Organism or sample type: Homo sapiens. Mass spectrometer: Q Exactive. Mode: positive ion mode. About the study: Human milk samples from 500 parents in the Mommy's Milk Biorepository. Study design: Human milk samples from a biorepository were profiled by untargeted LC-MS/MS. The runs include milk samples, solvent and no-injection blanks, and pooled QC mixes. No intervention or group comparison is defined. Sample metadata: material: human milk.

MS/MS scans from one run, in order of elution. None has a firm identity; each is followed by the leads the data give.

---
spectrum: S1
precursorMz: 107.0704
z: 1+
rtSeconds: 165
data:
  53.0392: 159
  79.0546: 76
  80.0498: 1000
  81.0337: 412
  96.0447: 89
Ion C4H11O3+, likely [M+H]+ of C4H10O3; structure open. Much of the strong signal is not assigned to this ion.

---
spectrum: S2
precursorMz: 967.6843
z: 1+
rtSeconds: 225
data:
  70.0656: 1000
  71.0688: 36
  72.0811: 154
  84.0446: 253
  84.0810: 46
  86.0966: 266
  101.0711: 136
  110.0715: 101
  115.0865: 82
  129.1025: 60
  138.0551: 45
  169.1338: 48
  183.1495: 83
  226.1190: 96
Small ions: 129.1025 C6H13N2O+, 115.0865 C5H11N2O+, 110.0715 C5H8N3+, 101.0711 C4H9N2O+, 86.0966 C5H12N+, 84.0446 C4H6NO+, 72.0811 C4H10N+, 70.0656 C4H8N+. Commonly read as 86.0966 (leucine or isoleucine immonium), 84.0446 (glutamate or glutamine fragment), 70.0656 (proline immonium), though other structures fit.

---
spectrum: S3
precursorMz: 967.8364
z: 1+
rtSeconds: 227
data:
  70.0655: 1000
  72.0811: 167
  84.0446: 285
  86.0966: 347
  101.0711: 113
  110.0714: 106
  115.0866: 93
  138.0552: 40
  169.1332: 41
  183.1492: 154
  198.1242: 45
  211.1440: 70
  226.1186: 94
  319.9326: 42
Small ions: 115.0866 C5H11N2O+, 110.0714 C5H8N3+, 101.0711 C4H9N2O+, 86.0966 C5H12N+, 84.0446 C4H6NO+, 72.0811 C4H10N+, 70.0655 C4H8N+. Commonly read as 86.0966 (leucine or isoleucine immonium), 84.0446 (glutamate or glutamine fragment), 70.0655 (proline immonium), though other structures fit.
